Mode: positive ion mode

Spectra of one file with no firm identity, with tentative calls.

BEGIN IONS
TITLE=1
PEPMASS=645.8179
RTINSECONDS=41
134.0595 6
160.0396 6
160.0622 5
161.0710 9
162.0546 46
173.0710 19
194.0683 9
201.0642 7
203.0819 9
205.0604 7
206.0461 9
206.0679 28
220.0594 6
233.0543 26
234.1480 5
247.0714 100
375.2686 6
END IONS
Tentative composition C14H10BrKNO17S2+. Another ion of the same compound would help confirm this. Much of the strong signal is not assigned to this ion.

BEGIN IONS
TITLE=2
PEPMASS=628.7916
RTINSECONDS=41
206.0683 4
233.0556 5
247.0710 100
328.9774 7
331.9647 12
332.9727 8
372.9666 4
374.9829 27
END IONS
The ion is C14H7BrKO17S2+. Much of the strong signal is not assigned to this ion.

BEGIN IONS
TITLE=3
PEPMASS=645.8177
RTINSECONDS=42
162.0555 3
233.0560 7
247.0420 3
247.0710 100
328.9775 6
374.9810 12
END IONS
Tentative composition C14H10BrKNO17S2+. Another ion of the same compound would help confirm this. Much of the strong signal is not assigned to this ion.
